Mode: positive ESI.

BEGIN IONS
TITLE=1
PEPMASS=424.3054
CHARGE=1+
55.0548 5 C4H7+
81.0701 18 C6H9+
83.0857 5 C6H11+
90.9769 24
93.0699 5 C7H9+
95.0858 6 C7H11+
99.0806 6 C6H11O+
101.0601 5 C5H9O2+
105.0697 5 C8H9+
107.0854 6 C8H11+
111.0803 5 C7H11O+
119.0861 6 C9H11+
121.1013 8 C9H13+
125.0960 15 C8H13O+
126.0916 4
131.0854 6 C10H11+
133.1017 7 C10H13+
135.0804 5 C9H11O+
135.1168 7 C10H15+
145.1015 19 C11H13+
157.1007 5 C12H13+
183.1168 5 C14H15+
199.1489 4 C15H19+
220.9346 19
227.1431 5 C16H19O+
245.1541 22
271.1687 8
288.9224 5
335.2369 32 C24H31O+
353.2475 100 C24H33O2+
354.2503 7
371.2588 95 C24H35O3+
372.2616 4
387.2539 5
389.2687 30 C24H37O4+
407.2810 5 C24H39O5+
END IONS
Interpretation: Ion C24H42NO5+, likely [M+NH4]+ of C24H38O5; structure open. Class: Steroids and steroid derivatives. Estimated probability 0.92. Elutes at 4.8 min.
Candidates for C24H38O5 [M+NH4]+, with the chance of each: 3-alpha-7-beta-12-keto, CC(CCC(=O)O)C1CCC2C3C(O)CC4CC(O)CCC4(C)C3CC(=O)C12C: 0.30; CC(CCC(=O)O)C1CCC2C3CC(O)C4CC(O)CCC4(C)C3CC(=O)C12C: 0.04; other: 0.66

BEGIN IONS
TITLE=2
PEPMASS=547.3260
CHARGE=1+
55.0547 3
69.0338 10 C4H5O+
83.0855 11 C6H11+
95.0855 2
109.1012 2
117.1261 2
118.0653 2
126.0914 4 C7H12NO+
130.0652 51 C9H8N+
138.0909 3
166.0865 4 C9H12NO2+
168.1019 15 C9H14NO2+
180.1015 19 C10H14NO2+
255.1489 100 C16H19N2O+
256.1532 4
293.1867 19 C16H25N2O3+
299.2416 2
362.2206 3
422.2449 31 C25H32N3O3+
514.7195 3
END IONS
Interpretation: Best ion formula, uncertain: C32H43N4O4+. This scan alone may not settle the call. Estimated probability 0.77. Elutes at 4.8 min.

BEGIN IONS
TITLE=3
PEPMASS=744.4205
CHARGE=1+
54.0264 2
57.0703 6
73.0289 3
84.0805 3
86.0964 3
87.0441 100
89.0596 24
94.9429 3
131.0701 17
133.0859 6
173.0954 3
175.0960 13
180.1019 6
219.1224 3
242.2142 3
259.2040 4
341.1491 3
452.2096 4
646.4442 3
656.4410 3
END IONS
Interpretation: By mass alone: 133.0859 C6H13O3+, 89.0596 C4H9O2+, 87.0441 C4H7O2+, 57.0703 C4H9+. Commonly read as 89.0596 (polyethylene glycol unit), though other structures fit. Elutes at 4.9 min.

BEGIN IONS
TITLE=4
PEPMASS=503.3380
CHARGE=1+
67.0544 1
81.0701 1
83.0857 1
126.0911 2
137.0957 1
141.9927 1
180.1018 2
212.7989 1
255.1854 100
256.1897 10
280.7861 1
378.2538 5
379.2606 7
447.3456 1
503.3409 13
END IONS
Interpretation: Formula candidates: C31H43N4O2+ (85% of fragment height). Elutes at 4.9 min.

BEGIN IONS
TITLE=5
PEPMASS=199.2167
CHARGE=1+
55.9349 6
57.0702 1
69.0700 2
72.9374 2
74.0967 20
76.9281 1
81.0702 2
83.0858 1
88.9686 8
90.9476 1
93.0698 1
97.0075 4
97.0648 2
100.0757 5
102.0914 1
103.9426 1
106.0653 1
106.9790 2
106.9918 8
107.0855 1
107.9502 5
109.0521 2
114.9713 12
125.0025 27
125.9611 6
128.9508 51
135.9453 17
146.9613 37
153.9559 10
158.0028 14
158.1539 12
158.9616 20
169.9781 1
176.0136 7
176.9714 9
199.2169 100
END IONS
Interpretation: By mass alone: 74.0967 C4H12N+. Elutes at 4.9 min.

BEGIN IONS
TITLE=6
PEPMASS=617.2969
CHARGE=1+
126.0913 1
136.0759 2
148.0757 100 C9H10NO+
149.0793 3
166.0863 45 C9H12NO2+
167.0900 2
241.1339 3
273.1597 7 C16H21N2O2+
283.1442 4 C17H19N2O2+
291.1695 8 C16H23N2O3+
301.1541 23 C17H21N2O3+
302.1584 2
END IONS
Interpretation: Best ion formula, uncertain: C34H41N4O7+. Another ion of the same compound would help confirm this. Estimated probability 0.74. Elutes at 4.9 min.

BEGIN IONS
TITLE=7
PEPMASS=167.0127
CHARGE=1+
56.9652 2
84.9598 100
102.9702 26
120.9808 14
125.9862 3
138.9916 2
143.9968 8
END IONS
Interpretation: Likely inorganic or metal-containing ion. Estimated probability 0.80. Elutes at 4.9 min.

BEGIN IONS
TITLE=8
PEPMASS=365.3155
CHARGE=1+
54.0578 4
55.0546 6 C4H7+
57.0703 4
70.0654 30 C4H8N+
72.0811 99 C4H10N+
80.9479 5
81.0703 5 C6H9+
83.0858 5 C6H11+
89.1075 7 C4H13N2+
91.0542 6 C7H7+
95.0855 9 C7H11+
97.0363 6
105.0696 7 C8H9+
109.0415 5
119.0857 8 C9H11+
125.0820 4
126.0527 98
126.0910 9 C7H12NO+
132.8855 4
133.1012 7 C10H13+
161.1328 5 C12H17+
171.1166 6 C13H15+
217.1951 5 C16H25+
240.2326 58 C15H30NO+
259.2034 6
262.2139 83
263.2174 9
306.2922 5
307.2719 100
308.2707 5
330.2784 54 C22H36NO+
347.3067 64 C22H39N2O+
END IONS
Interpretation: Best ion formula, uncertain: C22H41N2O2+. Another ion of the same compound would help confirm this. Estimated probability 0.55. Elutes at 4.9 min.

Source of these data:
Species: Homo sapiens
Acquired on: Q Exactive
Sample metadata: treatment: stored in buffer; material: stool; method: C18 RP UHPLC positive, Q Exactive
Study: Neurogerm Core buffer-stored samples.
